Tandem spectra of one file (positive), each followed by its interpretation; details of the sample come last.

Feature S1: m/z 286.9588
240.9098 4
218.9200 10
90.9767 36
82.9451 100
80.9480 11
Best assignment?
Reads as inorganic or metal-containing ion. It comes off at 0.6 min.

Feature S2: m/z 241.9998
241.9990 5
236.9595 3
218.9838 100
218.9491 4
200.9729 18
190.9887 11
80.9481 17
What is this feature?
Reads as inorganic or metal-containing ion. It comes off at 0.6 min.

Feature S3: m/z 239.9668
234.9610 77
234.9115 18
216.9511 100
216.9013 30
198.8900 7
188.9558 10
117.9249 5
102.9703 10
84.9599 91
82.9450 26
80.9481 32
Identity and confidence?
Reads as inorganic or metal-containing ion. It comes off at 0.6 min.

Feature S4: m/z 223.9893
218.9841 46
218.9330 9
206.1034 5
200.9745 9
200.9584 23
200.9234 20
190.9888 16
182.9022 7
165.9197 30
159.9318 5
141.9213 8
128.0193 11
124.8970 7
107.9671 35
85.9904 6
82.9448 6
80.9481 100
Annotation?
Reads as inorganic or metal-containing ion. It comes off at 0.6 min.

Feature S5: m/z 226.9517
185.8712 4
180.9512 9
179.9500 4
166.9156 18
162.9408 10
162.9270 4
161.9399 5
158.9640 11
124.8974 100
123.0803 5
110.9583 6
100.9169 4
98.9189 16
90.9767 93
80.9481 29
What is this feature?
Reads as inorganic or metal-containing ion. It comes off at 0.6 min.

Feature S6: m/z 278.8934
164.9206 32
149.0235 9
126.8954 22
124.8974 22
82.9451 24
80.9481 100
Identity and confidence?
Reads as inorganic or metal-containing ion. It comes off at 0.6 min.

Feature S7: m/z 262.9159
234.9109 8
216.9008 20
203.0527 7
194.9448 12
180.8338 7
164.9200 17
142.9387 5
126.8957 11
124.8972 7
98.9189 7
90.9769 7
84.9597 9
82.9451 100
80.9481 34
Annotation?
Reads as inorganic or metal-containing ion. It comes off at 0.6 min.

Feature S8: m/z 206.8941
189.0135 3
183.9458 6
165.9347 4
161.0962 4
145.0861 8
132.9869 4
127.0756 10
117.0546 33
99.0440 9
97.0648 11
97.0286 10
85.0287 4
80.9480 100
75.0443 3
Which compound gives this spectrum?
No confident formula. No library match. It comes off at 0.6 min.

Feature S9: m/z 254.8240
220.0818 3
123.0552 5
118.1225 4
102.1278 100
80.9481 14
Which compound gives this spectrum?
Likely salt cluster ion: Cl4Na5+. This scan alone may not settle the call. It comes off at 0.7 min.

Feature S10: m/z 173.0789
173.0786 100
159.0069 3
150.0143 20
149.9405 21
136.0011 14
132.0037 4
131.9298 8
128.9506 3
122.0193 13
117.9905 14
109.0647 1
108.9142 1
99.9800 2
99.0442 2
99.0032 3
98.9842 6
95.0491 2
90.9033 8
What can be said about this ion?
Ion formula probably C6H14NaO4+. This spectrum alone may not be enough to confirm it. It comes off at 0.7 min.

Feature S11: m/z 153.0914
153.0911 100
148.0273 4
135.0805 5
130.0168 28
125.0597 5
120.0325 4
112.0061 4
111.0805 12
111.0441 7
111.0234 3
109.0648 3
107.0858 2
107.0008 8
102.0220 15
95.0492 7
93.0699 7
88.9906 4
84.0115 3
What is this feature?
Composition C9H13O2+; not identified further. This scan alone may not settle the call. It comes off at 0.8 min.

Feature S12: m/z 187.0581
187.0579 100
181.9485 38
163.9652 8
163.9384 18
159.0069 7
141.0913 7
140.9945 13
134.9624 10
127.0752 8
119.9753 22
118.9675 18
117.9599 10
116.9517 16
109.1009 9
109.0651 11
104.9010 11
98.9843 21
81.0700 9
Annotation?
Ion formula probably C6H12NaO5+. This scan alone may not settle the call. Some main peaks are unassigned, so the spectrum may be mixed. It comes off at 0.8 min.

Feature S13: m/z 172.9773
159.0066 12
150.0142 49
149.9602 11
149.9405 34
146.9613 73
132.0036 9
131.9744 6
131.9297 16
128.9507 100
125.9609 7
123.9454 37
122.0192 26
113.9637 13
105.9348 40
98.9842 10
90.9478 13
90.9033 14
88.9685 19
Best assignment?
Reads as inorganic or metal-containing ion. It comes off at 0.8 min.

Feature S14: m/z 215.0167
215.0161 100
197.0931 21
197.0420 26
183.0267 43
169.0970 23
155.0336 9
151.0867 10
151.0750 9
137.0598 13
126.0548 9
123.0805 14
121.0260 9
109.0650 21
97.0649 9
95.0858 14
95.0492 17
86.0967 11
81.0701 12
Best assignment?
Low-mass fragments fit 155.0336 C7H7O4+. No confident formula. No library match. It comes off at 0.9 min.

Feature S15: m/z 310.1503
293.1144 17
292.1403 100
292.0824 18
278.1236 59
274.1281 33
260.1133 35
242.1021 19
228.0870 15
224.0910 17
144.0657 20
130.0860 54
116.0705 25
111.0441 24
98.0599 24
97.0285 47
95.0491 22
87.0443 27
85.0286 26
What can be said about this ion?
Ion formula probably C12H24NO8+. It comes off at 0.9 min.
Fragment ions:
  85.0286: C4H5O2+
  87.0443: C4H7O2+
  95.0491: C6H7O+
  97.0285: C5H5O2+
  98.0599: C5H8NO+
  111.0441: C6H7O2+
  116.0705: C5H10NO2+
  130.0860: C6H12NO2+
  144.0657: C6H10NO3+
  224.0910: C11H14NO4+ (loss of CH10O4)
  228.0870: C10H14NO5+ (loss of C2H10O3)
  242.1021: C11H16NO5+ (loss of CH8O3)
  260.1133: C11H18NO6+ (loss of CH6O2)
  274.1281: C12H20NO6+ (loss of 2 H2O)
  278.1236: C11H20NO7+ (loss of CH4O)

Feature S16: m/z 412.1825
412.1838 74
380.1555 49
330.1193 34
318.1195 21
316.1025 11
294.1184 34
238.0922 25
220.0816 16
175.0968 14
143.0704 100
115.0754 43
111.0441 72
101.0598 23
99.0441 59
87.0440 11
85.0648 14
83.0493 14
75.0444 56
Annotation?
Losses from the precursor: CH4O to 380.1555. Candidate ion formulas, none certain: C16H30NO11+ (score 0.63, explains 93%). If C16H30NO11+: main product ions: 380.1555 C15H26NO10+, 330.1193 C14H20NO8+, 316.1025 C13H18NO8+, 294.1184 C11H20NO8+, 238.0922 C8H16NO7+, 220.0816 C8H14NO6+, 175.0968 C8H15O4+, 143.0704 C7H11O3+, 115.0754 C6H11O2+, 111.0441 C6H7O2+, 101.0598 C5H9O2+, 99.0441 C5H7O2+, 87.0440 C4H7O2+, 85.0648 C5H9O+, 83.0493 C5H7O+, 75.0444 C3H7O2+. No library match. It comes off at 0.9 min.

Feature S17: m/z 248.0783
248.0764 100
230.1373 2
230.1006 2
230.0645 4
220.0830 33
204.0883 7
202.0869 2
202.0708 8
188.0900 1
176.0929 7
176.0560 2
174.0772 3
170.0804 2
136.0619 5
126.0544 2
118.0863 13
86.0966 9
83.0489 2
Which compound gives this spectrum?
[M+H-H2O]+ of C10H11N5O4; best candidate, uncertain: 2-(7H-purin-6-ylamino)pentanedioic acid, O=C(O)CCC(Nc1ncnc2nc[nH]c12)C(=O)O. It comes off at 0.9 min.
Possible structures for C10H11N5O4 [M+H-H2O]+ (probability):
  2-(7H-purin-6-ylamino)pentanedioic acid, O=C(O)CCC(Nc1ncnc2nc[nH]c12)C(=O)O 51%
  not listed 49%
Fragment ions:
  83.0489: C5H7O+
  126.0544: C6H8NO2+
  136.0619: C5H6N5+
  174.0772: C8H8N5+ (loss of C2H2O3)
  176.0560: C7H6N5O+ (loss of C3H4O2)
  176.0929: C8H10N5+ (loss of C2O3)
  204.0883: C9H10N5O+ (loss of CO2)
  220.0830: C9H10N5O2+ (loss of CO)
  248.0764: C10H10N5O3+ precursor

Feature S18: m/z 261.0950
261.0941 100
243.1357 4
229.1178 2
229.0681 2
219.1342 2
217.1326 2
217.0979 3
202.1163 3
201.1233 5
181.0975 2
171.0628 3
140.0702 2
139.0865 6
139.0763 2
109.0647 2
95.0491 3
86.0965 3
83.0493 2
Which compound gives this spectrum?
Losses from the precursor: CH4O to 229.0681. Low-mass fragments fit 140.0702 C7H10NO2+, 139.0865 C7H11N2O+, 109.0647 C7H9O+, 95.0491 C6H7O+, 86.0965 C5H12N+, 83.0493 C5H7O+. Often a marker: 86.0965 (leucine or isoleucine immonium); isomers are possible. No confident formula. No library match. It comes off at 0.9 min.

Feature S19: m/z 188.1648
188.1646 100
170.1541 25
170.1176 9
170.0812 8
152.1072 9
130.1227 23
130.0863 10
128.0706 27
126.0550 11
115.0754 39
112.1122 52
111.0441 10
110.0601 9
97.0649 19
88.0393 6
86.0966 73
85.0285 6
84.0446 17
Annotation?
C10H22NO2+; most likely C10H21NO2 as [M+H]+. No structure assigned. It comes off at 1.0 min.
Fragment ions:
  84.0446: C4H6NO+
  85.0285: C4H5O2+
  86.0966: C5H12N+
  88.0393: C3H6NO2+
  97.0649: C6H9O+ (loss of C4H13NO)
  112.1122: C7H14N+ (loss of C3H8O2)
  115.0754: C6H11O2+ (loss of C4H11N)
  130.0863: C6H12NO2+ (loss of C4H10)
  130.1227: C7H16NO+ (loss of C3H6O)
  170.1541: C10H20NO+ (loss of H2O)
  188.1646: C10H22NO2+ precursor

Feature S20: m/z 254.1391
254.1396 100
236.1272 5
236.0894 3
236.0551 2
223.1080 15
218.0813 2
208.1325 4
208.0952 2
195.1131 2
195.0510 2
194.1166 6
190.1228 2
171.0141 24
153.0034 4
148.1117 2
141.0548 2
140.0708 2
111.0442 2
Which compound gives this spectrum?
Ion formula probably C13H20NO4+. It comes off at 1.0 min.

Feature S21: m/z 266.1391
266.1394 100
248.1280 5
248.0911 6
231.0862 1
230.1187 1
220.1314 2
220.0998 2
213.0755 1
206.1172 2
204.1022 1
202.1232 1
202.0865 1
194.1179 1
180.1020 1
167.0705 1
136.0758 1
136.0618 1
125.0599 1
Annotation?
Composition C14H20NO4+; not identified further. It comes off at 1.0 min.
Fragment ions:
  125.0599: C7H9O2+
  136.0758: C8H10NO+
  167.0705: C9H11O3+ (loss of C5H9NO)
  180.1020: C10H14NO2+ (loss of C4H6O2)
  194.1179: C11H16NO2+ (loss of C3H4O2)
  202.0865: C12H12NO2+ (loss of C2H8O2)
  202.1232: C13H16NO+ (loss of CH2O2 + H2O)
  204.1022: C12H14NO2+ (loss of C2H6O2)
  206.1172: C12H16NO2+ (loss of C2H4O2)
  248.1280: C14H18NO3+ (loss of H2O)
  266.1394: C14H20NO4+ precursor

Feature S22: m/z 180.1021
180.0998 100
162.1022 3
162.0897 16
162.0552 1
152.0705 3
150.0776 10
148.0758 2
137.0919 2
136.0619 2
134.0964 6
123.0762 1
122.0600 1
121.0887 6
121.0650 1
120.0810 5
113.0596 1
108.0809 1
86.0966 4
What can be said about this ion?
Losses from the precursor: C2H4 to 152.0705, CH4O to 148.0758, CH2O2 to 134.0964, C2H4O2 to 120.0810. Low-mass fragments fit 152.0705 C8H10NO2+, 134.0964 C9H12N+, 122.0600 C7H8NO+, 121.0650 C8H9O+, 120.0810 C8H10N+, 113.0596 C6H9O2+, 108.0809 C7H10N+, 86.0966 C5H12N+. Often a marker: 120.0810 (phenylalanine immonium), 86.0966 (leucine or isoleucine immonium); isomers are possible. No confident formula. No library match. It comes off at 1.0 min.

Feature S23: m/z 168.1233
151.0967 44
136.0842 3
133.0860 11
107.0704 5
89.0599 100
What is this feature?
[M+NH4]+ of C6H14O4, probably Triethylene glycol, OCCOCCOCCO. It comes off at 1.0 min.
Possible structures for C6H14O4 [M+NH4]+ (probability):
  Triethylene glycol, OCCOCCOCCO 81%
  not listed 19%
Fragment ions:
  89.0599: C4H9O2+ (piece *CCOCCO)
  107.0704: C4H11O3+ (piece *OCCOCCO)
  151.0967: C6H15O4+ (loss of NH3)

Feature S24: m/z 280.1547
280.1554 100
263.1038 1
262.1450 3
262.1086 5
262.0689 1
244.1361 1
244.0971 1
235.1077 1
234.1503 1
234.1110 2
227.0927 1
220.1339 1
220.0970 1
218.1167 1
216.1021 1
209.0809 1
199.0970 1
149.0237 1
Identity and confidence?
Composition C15H22NO4+; not identified further. It comes off at 1.2 min.
Fragment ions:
  149.0237: C8H5O3+
  199.0970: C10H15O4+ (loss of C5H7N)
  209.0809: C11H13O4+ (loss of C4H9N)
  216.1021: C13H14NO2+ (loss of C2H8O2)
  218.1167: C13H16NO2+ (loss of C2H6O2)
  220.0970: C12H14NO3+ (loss of C3H8O)
  220.1339: C13H18NO2+ (loss of C2H4O2)
  280.1554: C15H22NO4+ precursor

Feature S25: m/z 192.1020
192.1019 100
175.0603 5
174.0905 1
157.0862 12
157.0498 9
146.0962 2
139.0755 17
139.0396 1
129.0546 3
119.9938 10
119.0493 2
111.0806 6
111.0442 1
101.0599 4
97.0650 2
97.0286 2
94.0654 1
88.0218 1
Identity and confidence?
Ion formula probably C11H14NO2+. It comes off at 1.2 min.

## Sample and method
Source given for the study: environmental samples
Mass spectrometer: Q Exactive
Preparation in this study: DOM solid-phase extracted on PPL cartridges, eluted with methanol; LC-MS on Q Exactive.
Material: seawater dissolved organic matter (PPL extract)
Setting: water depth 12 m
Extract: PPL solid-phase extraction, methanol
Study: DOM - Patagonia Fjord
MassIVE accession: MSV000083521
